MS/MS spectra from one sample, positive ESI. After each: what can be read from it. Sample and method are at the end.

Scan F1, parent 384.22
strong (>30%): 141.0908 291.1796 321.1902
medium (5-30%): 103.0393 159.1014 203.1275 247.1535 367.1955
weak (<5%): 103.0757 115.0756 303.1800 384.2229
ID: Fragments with one fitting formula: 103.0393 C4H7O3+. Observed at 3.8 min.

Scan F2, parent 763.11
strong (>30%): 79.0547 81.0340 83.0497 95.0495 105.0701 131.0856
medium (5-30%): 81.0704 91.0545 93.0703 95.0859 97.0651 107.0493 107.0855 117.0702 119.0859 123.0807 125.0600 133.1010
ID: Fragments with one fitting formula: 133.1010 C10H13+, 131.0856 C10H11+, 119.0859 C9H11+, 117.0702 C9H9+, 107.0855 C8H11+, 105.0701 C8H9+, 95.0859 C7H11+, 93.0703 C7H9+, 91.0545 C7H7+, 81.0704 C6H9+, 79.0547 C6H7+. Possible markers: 91.0545 (benzyl or tropylium). Observed at 3.9 min.

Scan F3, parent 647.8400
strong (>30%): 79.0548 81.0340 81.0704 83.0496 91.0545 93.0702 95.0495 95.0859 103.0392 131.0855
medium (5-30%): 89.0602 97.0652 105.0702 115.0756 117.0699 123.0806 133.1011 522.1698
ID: Fragments with one fitting formula: 133.1011 C10H13+, 131.0855 C10H11+, 117.0699 C9H9+, 105.0702 C8H9+, 103.0392 C4H7O3+, 95.0859 C7H11+, 93.0702 C7H9+, 91.0545 C7H7+, 89.0602 C4H9O2+, 81.0704 C6H9+, 79.0548 C6H7+. Possible markers: 91.0545 (benzyl or tropylium), 89.0602 (polyethylene glycol unit). Observed at 3.9 min.

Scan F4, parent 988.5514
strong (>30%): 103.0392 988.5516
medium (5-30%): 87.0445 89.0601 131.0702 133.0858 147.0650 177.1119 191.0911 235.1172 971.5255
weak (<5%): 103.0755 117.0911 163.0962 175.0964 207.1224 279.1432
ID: Fragments with one fitting formula: 103.0392 C4H7O3+, 89.0601 C4H9O2+, 87.0445 C4H7O2+. Possible markers: 89.0601 (polyethylene glycol unit). Observed at 3.9 min.

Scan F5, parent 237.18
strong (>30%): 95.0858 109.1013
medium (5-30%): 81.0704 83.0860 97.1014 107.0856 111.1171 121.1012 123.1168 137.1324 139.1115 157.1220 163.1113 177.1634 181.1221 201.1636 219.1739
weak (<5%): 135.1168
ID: Not annotated. Observed at 3.9 min.

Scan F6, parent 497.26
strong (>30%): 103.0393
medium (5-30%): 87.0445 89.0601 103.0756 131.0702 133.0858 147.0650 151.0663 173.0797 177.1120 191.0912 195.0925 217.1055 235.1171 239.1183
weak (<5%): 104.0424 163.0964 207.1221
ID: Fragments with one fitting formula: 103.0393 C4H7O3+, 89.0601 C4H9O2+, 87.0445 C4H7O2+. Possible markers: 89.0601 (polyethylene glycol unit). Observed at 3.9 min.

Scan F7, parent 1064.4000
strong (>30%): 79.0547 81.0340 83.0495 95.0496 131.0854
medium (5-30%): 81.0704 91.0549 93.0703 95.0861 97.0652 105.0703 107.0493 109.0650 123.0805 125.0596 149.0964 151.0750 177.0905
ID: Fragments with one fitting formula: 131.0854 C10H11+, 105.0703 C8H9+, 95.0861 C7H11+, 93.0703 C7H9+, 91.0549 C7H7+, 81.0704 C6H9+, 79.0547 C6H7+. Possible markers: 91.0549 (benzyl or tropylium). Observed at 3.9 min.

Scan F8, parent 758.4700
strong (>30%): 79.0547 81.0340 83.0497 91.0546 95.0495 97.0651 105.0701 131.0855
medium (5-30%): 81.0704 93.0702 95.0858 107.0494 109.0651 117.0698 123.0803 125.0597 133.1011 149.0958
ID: Fragments with one fitting formula: 133.1011 C10H13+, 131.0855 C10H11+, 117.0698 C9H9+, 105.0701 C8H9+, 95.0858 C7H11+, 93.0702 C7H9+, 91.0546 C7H7+, 81.0704 C6H9+, 79.0547 C6H7+. Possible markers: 91.0546 (benzyl or tropylium). Observed at 3.9 min.

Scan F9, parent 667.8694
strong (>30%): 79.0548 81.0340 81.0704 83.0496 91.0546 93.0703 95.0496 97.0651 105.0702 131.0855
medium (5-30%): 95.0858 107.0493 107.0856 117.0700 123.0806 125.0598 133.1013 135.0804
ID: Fragments with one fitting formula: 133.1013 C10H13+, 131.0855 C10H11+, 117.0700 C9H9+, 107.0856 C8H11+, 105.0702 C8H9+, 95.0858 C7H11+, 93.0703 C7H9+, 91.0546 C7H7+, 81.0704 C6H9+, 79.0548 C6H7+. Possible markers: 91.0546 (benzyl or tropylium). Observed at 3.9 min.

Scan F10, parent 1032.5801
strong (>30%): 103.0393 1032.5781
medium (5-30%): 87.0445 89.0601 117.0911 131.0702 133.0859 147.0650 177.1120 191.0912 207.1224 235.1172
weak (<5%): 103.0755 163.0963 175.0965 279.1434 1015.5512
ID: Fragments with one fitting formula: 103.0393 C4H7O3+, 89.0601 C4H9O2+, 87.0445 C4H7O2+. Possible markers: 89.0601 (polyethylene glycol unit). Observed at 3.9 min.

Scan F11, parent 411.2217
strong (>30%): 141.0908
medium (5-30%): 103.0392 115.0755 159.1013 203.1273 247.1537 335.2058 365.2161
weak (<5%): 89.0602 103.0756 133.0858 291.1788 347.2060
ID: Fragments with one fitting formula: 103.0392 C4H7O3+. Observed at 3.9 min.

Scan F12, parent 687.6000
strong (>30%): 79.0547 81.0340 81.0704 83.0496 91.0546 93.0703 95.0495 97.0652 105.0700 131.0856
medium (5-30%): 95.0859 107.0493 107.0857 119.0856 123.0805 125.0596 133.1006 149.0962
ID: Fragments with one fitting formula: 131.0856 C10H11+, 119.0856 C9H11+, 107.0857 C8H11+, 105.0700 C8H9+, 95.0859 C7H11+, 93.0703 C7H9+, 91.0546 C7H7+, 81.0704 C6H9+, 79.0547 C6H7+. Possible markers: 91.0546 (benzyl or tropylium). Observed at 3.9 min.

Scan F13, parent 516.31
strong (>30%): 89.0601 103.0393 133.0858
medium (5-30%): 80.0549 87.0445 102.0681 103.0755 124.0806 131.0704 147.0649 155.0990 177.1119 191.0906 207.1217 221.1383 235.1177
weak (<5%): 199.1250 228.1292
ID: Fragments with one fitting formula: 103.0393 C4H7O3+, 89.0601 C4H9O2+, 87.0445 C4H7O2+. Possible markers: 89.0601 (polyethylene glycol unit). Observed at 3.9 min.

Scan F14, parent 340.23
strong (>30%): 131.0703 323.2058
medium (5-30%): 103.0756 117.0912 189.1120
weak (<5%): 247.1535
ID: No confident match or formula. Observed at 3.9 min.

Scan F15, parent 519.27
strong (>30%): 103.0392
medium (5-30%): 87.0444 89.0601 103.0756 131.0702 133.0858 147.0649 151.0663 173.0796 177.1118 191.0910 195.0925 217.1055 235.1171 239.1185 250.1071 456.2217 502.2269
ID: Fragments with one fitting formula: 103.0392 C4H7O3+, 89.0601 C4H9O2+, 87.0444 C4H7O2+. Possible markers: 89.0601 (polyethylene glycol unit). Observed at 3.9 min.

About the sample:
Organism or sample type: Homo sapiens
Instrument: Q Exactive
Method: Q Exactive
Material: feces
Project: AMG SeedGrant
Repository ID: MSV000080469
